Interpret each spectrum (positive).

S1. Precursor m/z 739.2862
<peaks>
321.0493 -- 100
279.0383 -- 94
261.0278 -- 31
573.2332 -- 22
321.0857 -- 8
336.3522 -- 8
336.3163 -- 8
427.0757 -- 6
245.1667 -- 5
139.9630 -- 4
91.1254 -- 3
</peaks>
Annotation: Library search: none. Formula candidates: C38H49ClNaO11+, score 0.17. It comes off at 4.9 min.

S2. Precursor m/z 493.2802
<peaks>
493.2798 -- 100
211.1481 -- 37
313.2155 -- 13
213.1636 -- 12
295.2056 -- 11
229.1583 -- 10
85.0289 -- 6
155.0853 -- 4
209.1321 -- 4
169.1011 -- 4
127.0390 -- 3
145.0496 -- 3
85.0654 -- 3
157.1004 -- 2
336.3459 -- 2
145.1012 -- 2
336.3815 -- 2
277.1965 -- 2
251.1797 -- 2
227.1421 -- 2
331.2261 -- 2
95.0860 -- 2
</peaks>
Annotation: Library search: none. Formula candidates: C27H41O8+, score 0.78. Assuming C27H41O8+: fragment formulas: 331.2261 C21H31O3+, 313.2155 C21H29O2+, 295.2056 C21H27O+, 251.1797 C19H23+, 229.1583 C16H21O+, 213.1636 C16H21+, 211.1481 C16H19+, 209.1321 C16H17+, 169.1011 C13H13+, 157.1004 C12H13+, 155.0853 C12H11+, 145.1012 C11H13+, 145.0496 C6H9O4+, 127.0390 C6H7O3+, 95.0860 C7H11+, 85.0654 C5H9O+, 85.0289 C4H5O2+. Losses from the precursor: C6H12O6 to 313.2155. It comes off at 4.1 min.

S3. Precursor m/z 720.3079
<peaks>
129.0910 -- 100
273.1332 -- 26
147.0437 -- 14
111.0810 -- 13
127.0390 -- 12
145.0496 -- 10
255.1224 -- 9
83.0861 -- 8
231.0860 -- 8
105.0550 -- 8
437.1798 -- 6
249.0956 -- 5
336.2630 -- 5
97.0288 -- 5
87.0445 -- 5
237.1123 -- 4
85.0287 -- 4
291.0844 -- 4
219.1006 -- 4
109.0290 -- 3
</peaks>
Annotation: Ion C32H50NO17+, likely [M+NH4]+ of C32H46O17; structure open. This scan alone may not settle the call. Estimated probability 0.88. It comes off at 4.9 min.
Assigned peaks: m/z 83.0861 C6H11+; m/z 85.0287 C4H5O2+; m/z 87.0445 C4H7O2+; m/z 97.0288 C5H5O2+; m/z 105.0550 C4H9O3+; m/z 111.0810 C7H11O+; m/z 127.0390 C6H7O3+; m/z 129.0910 C7H13O2+; m/z 145.0496 C6H9O4+; m/z 147.0437 C9H7O2+; m/z 231.0860 C10H15O6+; m/z 237.1123 C13H17O4+; m/z 255.1224 C13H19O5+; m/z 273.1332 C13H21O6+; m/z 437.1798 C22H29O9+

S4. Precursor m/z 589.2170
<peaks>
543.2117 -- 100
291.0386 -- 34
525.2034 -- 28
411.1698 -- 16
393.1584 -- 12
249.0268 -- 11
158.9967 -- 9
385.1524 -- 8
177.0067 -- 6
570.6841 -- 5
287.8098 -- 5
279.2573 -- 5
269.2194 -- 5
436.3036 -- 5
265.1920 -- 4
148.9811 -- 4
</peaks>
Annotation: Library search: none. No confident formula. Losses from the precursor: CH2O2 to 543.2117, CH2O2 + H2O to 525.2034. It comes off at 4.4 min.

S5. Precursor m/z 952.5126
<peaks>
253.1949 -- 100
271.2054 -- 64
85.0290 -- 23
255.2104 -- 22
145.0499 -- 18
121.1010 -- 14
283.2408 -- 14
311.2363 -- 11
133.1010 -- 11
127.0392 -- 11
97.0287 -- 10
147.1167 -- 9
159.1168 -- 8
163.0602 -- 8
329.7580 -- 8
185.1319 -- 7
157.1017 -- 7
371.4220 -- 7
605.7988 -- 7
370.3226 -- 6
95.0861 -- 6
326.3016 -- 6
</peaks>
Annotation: Ion C45H78NO20+, likely [M+NH4]+ of C45H74O20; structure open. Estimated probability 0.75. It comes off at 4.7 min.
Assigned peaks: m/z 85.0290 C4H5O2+; m/z 95.0861 C7H11+; m/z 97.0287 C5H5O2+; m/z 121.1010 C9H13+; m/z 127.0392 C6H7O3+; m/z 133.1010 C10H13+; m/z 145.0499 C6H9O4+; m/z 147.1167 C11H15+; m/z 157.1017 C12H13+; m/z 159.1168 C12H15+; m/z 163.0602 C6H11O5+; m/z 185.1319 C14H17+; m/z 253.1949 C19H25+; m/z 255.2104 C19H27+; m/z 271.2054 C19H27O+; m/z 283.2408 C21H31+; m/z 311.2363 C22H31O+
Structure candidates for C45H74O20 [M+NH4]+, most likely first: C=C(CCC1(O)OC2CC3C4CCC5CC(OC6OC(CO)C(O)C(O)C6OC6OC(CO)C(O)C(O)C6O)C(O)CC5(C)C4CCC3(C)C2C1C)COC1OC(CO)C(O)C(O)C1O (0.18); C=C(CCC1(O)OC2CC3C4CCC5CC(OC6OC(CO)C(O)C(O)C6OC6OC(CO)C(O)C(O)C6O)CCC5(C)C4CC(O)C3(C)C2C1C)COC1OC(CO)C(O)C(O)C1O (0.04); something else (0.78)

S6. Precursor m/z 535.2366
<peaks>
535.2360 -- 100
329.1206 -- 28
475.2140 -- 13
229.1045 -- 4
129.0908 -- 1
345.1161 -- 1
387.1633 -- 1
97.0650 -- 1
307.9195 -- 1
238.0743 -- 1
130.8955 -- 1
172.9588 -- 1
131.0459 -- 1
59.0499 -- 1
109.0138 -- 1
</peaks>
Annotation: Best ion formula, uncertain: C22H40NaO13+. Estimated probability 0.83. It comes off at 4.0 min.
Assigned peaks: m/z 97.0650 C6H9O+; m/z 129.0908 C7H13O2+; m/z 229.1045 C9H18NaO5+; m/z 329.1206 C13H22NaO8+; m/z 345.1161 C13H22NaO9+ (C9H18O4 lost); m/z 387.1633 C16H28NaO9+ (C6H12O4 lost); m/z 475.2140 C20H36NaO11+ (C2H4O2 lost); m/z 535.2360 precursor

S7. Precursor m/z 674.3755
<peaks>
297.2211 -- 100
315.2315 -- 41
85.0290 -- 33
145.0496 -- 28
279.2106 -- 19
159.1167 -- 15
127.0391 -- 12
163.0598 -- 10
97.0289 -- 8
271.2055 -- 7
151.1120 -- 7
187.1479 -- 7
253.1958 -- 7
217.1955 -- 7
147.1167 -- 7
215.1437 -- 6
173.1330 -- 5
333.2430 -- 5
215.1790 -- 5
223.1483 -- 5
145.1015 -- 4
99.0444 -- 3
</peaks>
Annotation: [M+NH4]+ of C33H52O13; a weak lead is Carumbelloside I, CC(=O)C1CCC2(O)C3CC=C4CC(OC5OC(COC6OC(CO)C(O)C(O)C6O)C(O)C(O)C5O)CCC4(C)C3CCC12C or something close to it. Class: Steroids and steroid derivatives. Estimated probability 0.52. It comes off at 4.7 min.
Assigned peaks: m/z 85.0290 C4H5O2+; m/z 97.0289 C5H5O2+; m/z 127.0391 C6H7O3+; m/z 145.0496 C6H9O4+; m/z 147.1167 C11H15+; m/z 151.1120 C10H15O+; m/z 159.1167 C12H15+; m/z 163.0598 C6H11O5+; m/z 173.1330 C13H17+; m/z 187.1479 C14H19+; m/z 215.1437 C15H19O+; m/z 215.1790 C16H23+; m/z 217.1955 C16H25+; m/z 223.1483 C17H19+; m/z 253.1958 C19H25+; m/z 271.2055 C19H27O+; m/z 279.2106 C21H27+; m/z 297.2211 C21H29O+; m/z 315.2315 C21H31O2+; m/z 333.2430 C21H33O3+
Structure candidates for C33H52O13 [M+NH4]+, most likely first: Carumbelloside I, CC(=O)C1CCC2(O)C3CC=C4CC(OC5OC(COC6OC(CO)C(O)C(O)C6O)C(O)C(O)C5O)CCC4(C)C3CCC12C (0.18); CC(=O)C1CCC2(O)C3CC=C4CC(OC5OC(CO)C(OC6OC(CO)C(O)C(O)C6O)C(O)C5O)CCC4(C)C3CCC12C (0.16); something else (0.66)

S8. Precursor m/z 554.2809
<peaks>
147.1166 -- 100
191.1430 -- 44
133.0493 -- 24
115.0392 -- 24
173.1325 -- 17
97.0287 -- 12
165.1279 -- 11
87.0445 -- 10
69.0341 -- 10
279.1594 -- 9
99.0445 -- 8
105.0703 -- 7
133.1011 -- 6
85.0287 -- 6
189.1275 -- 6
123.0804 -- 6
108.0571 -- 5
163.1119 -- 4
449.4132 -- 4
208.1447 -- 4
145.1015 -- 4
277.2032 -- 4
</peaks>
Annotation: Best ion formula, uncertain: C24H44NO13+. Estimated probability 0.51. It comes off at 3.8 min.
Assigned peaks: m/z 69.0341 C4H5O+; m/z 85.0287 C4H5O2+; m/z 87.0445 C4H7O2+; m/z 97.0287 C5H5O2+; m/z 99.0445 C5H7O2+; m/z 105.0703 C8H9+; m/z 115.0392 C5H7O3+; m/z 123.0804 C8H11O+; m/z 133.0493 C5H9O4+; m/z 133.1011 C10H13+; m/z 147.1166 C11H15+; m/z 163.1119 C11H15O+; m/z 165.1279 C11H17O+; m/z 173.1325 C13H17+; m/z 189.1275 C13H17O+; m/z 191.1430 C13H19O+; m/z 279.1594 C16H23O4+

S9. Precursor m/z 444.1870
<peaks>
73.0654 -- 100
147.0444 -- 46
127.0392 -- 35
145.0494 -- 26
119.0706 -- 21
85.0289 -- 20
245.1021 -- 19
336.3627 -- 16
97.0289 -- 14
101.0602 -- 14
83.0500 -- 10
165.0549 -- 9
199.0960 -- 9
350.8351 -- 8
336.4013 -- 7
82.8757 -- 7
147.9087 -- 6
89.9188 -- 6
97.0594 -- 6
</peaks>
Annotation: Ion C20H30NO10+, likely [M+NH4]+ of C20H26O10; structure open. Estimated probability 0.83. It comes off at 4.8 min.
Assigned peaks: m/z 73.0654 C4H9O+; m/z 83.0500 C5H7O+; m/z 85.0289 C4H5O2+; m/z 97.0289 C5H5O2+; m/z 101.0602 C5H9O2+; m/z 119.0706 C5H11O3+; m/z 127.0392 C6H7O3+; m/z 145.0494 C6H9O4+; m/z 147.0444 C9H7O2+; m/z 165.0549 C9H9O3+; m/z 199.0960 C10H15O4+; m/z 245.1021 C11H17O6+ (C9H13NO4 lost)

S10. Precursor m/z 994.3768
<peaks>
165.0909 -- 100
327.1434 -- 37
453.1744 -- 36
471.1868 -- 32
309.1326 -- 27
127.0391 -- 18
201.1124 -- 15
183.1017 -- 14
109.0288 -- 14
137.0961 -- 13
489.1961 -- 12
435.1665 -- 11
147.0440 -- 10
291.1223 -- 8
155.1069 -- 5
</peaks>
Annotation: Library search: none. No confident formula. By mass alone: 155.1069 C9H15O2+, 127.0391 C6H7O3+, 109.0288 C6H5O2+. It comes off at 4.6 min.

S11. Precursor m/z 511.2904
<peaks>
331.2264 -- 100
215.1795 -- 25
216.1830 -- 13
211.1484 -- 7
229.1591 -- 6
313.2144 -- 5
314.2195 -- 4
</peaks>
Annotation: Best ion formula, uncertain: C27H43O9+. Estimated probability 0.81. It comes off at 4.9 min.
Assigned peaks: m/z 211.1484 C16H19+; m/z 215.1795 C16H23+; m/z 229.1591 C16H21O+; m/z 331.2264 C21H31O3+ (C6H12O6 lost)

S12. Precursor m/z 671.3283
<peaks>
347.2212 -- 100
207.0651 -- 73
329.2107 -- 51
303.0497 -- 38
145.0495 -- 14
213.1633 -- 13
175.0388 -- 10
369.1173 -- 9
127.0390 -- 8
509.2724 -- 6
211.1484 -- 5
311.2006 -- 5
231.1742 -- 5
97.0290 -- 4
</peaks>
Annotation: Ion C33H51O14+, likely [M+H]+ of C33H50O14; structure open. Estimated probability 0.84. It comes off at 5.1 min.
Assigned peaks: m/z 127.0390 C6H7O3+; m/z 145.0495 C6H9O4+; m/z 175.0388 C10H7O3+; m/z 207.0651 C11H11O4+; m/z 211.1484 C16H19+; m/z 213.1633 C16H21+; m/z 231.1742 C16H23O+; m/z 303.0497 C15H11O7+; m/z 311.2006 C21H27O2+; m/z 329.2107 C21H29O3+; m/z 347.2212 C21H31O4+; m/z 369.1173 C17H21O9+; m/z 509.2724 C27H41O9+ (C6H10O5 lost)

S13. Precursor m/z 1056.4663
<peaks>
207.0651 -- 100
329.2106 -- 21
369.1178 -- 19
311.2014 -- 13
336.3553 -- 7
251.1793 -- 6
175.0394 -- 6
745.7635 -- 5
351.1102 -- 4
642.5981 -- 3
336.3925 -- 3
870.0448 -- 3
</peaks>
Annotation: Best ion formula, uncertain: C50H74NO23+. Class: Steroids and steroid derivatives. Estimated probability 0.53. It comes off at 4.9 min.
Assigned peaks: m/z 175.0394 C10H7O3+; m/z 207.0651 C11H11O4+; m/z 251.1793 C19H23+; m/z 311.2014 C21H27O2+; m/z 329.2106 C21H29O3+; m/z 369.1178 C17H21O9+

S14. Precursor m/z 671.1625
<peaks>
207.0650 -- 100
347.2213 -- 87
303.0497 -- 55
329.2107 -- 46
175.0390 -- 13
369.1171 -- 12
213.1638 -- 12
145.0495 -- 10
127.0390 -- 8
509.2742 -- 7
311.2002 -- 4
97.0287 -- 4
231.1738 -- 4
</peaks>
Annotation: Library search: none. Formula candidates: C32H31O16+, score 0.51. If right, neutral C32H30O16, [M+H]+. Assuming C32H31O16+: fragments: 369.1171 C17H21O9+, 303.0497 C15H11O7+, 213.1638 C16H21+, 207.0650 C11H11O4+, 175.0390 C10H7O3+, 145.0495 C6H9O4+, 127.0390 C6H7O3+, 97.0287 C5H5O2+. It comes off at 5.1 min.

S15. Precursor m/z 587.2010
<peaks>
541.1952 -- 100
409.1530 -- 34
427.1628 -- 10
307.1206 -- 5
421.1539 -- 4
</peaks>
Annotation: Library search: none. Formula candidates: C32H31N2O9+, score 0.33; C23H39O15S+, score 0.09. Losses from the precursor: CH2O2 to 541.1952. It comes off at 4.5 min.

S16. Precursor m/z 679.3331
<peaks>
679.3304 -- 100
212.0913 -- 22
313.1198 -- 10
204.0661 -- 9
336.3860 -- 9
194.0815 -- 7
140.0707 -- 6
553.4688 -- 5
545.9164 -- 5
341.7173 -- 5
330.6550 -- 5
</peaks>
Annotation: The ion is C33H52NaO13+. This ion alone may not settle the call. It comes off at 4.8 min.

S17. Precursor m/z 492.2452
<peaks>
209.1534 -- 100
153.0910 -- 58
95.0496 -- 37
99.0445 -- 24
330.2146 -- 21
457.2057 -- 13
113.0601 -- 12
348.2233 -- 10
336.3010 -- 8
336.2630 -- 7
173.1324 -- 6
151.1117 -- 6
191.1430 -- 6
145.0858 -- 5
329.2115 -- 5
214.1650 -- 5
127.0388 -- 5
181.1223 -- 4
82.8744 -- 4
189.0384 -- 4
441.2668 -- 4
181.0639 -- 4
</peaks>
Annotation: Ion C22H38NO11+, likely [M+NH4]+ of C22H34O11; structure open. This scan alone may not settle the call. Estimated probability 0.89. It comes off at 5.0 min.
Assigned peaks: m/z 95.0496 C6H7O+; m/z 99.0445 C5H7O2+; m/z 113.0601 C6H9O2+; m/z 127.0388 C6H7O3+; m/z 145.0858 C7H13O3+; m/z 151.1117 C10H15O+; m/z 153.0910 C9H13O2+; m/z 173.1324 C13H17+; m/z 181.1223 C11H17O2+; m/z 191.1430 C13H19O+; m/z 209.1534 C13H21O2+; m/z 329.2115 C21H29O3+ (CH9NO8 lost); m/z 457.2057 C22H33O10+ (H2O + NH3 lost)

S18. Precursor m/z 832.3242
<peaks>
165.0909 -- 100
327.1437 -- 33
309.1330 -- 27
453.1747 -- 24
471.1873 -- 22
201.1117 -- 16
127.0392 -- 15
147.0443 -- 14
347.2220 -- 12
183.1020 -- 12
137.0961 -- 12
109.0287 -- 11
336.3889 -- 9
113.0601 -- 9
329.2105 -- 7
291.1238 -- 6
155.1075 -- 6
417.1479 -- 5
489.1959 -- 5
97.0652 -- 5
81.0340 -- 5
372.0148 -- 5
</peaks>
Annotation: Best ion formula, uncertain: C37H54NO20+. Estimated probability 0.51. It comes off at 4.8 min.
Assigned peaks: m/z 81.0340 C5H5O+; m/z 97.0652 C6H9O+; m/z 109.0287 C6H5O2+; m/z 113.0601 C6H9O2+; m/z 127.0392 C6H7O3+; m/z 137.0961 C9H13O+; m/z 147.0443 C9H7O2+; m/z 155.1075 C9H15O2+; m/z 165.0909 C10H13O2+; m/z 183.1020 C10H15O3+; m/z 201.1117 C10H17O4+; m/z 291.1238 C16H19O5+; m/z 309.1330 C16H21O6+; m/z 327.1437 C16H23O7+; m/z 329.2105 C21H29O3+; m/z 347.2220 C21H31O4+; m/z 417.1479 C29H21O3+; m/z 453.1747 C22H29O10+; m/z 471.1873 C22H31O11+; m/z 489.1959 C22H33O12+

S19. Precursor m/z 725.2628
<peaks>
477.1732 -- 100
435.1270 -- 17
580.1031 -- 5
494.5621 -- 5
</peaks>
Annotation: Best ion formula, uncertain: C32H46NaO17+. Estimated probability 0.71. It comes off at 4.9 min.
Assigned peaks: m/z 477.1732 C22H30NaO10+

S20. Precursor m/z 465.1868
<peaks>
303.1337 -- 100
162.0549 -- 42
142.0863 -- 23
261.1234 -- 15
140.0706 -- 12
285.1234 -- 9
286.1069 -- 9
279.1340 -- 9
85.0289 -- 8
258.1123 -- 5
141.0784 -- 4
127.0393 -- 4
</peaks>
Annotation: Ion C22H29N2O9+, likely [M+H]+ of C22H28N2O9; structure open. This scan alone may not settle the call. Estimated probability 0.91. It comes off at 3.7 min.
Assigned peaks: m/z 85.0289 C4H5O2+; m/z 140.0706 C7H10NO2+; m/z 142.0863 C7H12NO2+; m/z 162.0549 C9H8NO2+; m/z 258.1123 C15H16NO3+; m/z 261.1234 C14H17N2O3+; m/z 279.1340 C14H19N2O4+ (C8H10O5 lost); m/z 285.1234 C16H17N2O3+ (C6H12O6 lost); m/z 286.1069 C16H16NO4+ (C6H13NO5 lost); m/z 303.1337 C16H19N2O4+ (C6H10O5 lost)

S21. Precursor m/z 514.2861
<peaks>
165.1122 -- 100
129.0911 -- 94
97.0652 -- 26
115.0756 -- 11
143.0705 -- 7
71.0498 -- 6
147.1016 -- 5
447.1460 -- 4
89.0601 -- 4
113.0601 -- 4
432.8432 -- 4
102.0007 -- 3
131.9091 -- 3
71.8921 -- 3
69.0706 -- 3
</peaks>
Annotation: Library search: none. Formula candidates: C22H44NO12+, score 0.84. If right, neutral C22H40O12, [M+NH4]+. Assuming C22H44NO12+: fragment formulas: 165.1122 C7H17O4+, 147.1016 C7H15O3+, 143.0705 C7H11O3+, 129.0911 C7H13O2+, 115.0756 C6H11O2+, 97.0652 C6H9O+, 71.0498 C4H7O+. It comes off at 3.9 min.

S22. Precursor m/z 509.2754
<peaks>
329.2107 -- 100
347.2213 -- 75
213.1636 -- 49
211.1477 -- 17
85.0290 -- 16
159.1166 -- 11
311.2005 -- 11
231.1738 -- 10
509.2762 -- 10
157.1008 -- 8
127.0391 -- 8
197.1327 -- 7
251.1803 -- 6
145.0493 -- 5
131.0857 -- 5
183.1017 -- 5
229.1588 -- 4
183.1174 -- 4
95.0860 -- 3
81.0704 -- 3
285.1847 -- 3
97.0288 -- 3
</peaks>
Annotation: Ion C27H41O9+, likely [M+H]+ of C27H40O9; structure open. Estimated probability 0.83. It comes off at 5.1 min.
Assigned peaks: m/z 85.0290 C4H5O2+; m/z 127.0391 C6H7O3+; m/z 131.0857 C10H11+; m/z 145.0493 C6H9O4+; m/z 157.1008 C12H13+; m/z 159.1166 C12H15+; m/z 183.1017 C10H15O3+; m/z 197.1327 C15H17+; m/z 211.1477 C16H19+; m/z 213.1636 C16H21+; m/z 229.1588 C16H21O+; m/z 231.1738 C16H23O+; m/z 251.1803 C19H23+; m/z 311.2005 C21H27O2+ (C6H14O7 lost); m/z 329.2107 C21H29O3+ (C6H12O6 lost); m/z 347.2213 C21H31O4+ (C6H10O5 lost); m/z 509.2762 precursor

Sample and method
Sample origin: Pachypodium horombense
Acquired on: Orbitrap Fusion
Material: leaf
Setting: botanical garden, adult live plants
Project: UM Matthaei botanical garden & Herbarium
Tags: Plant peptides
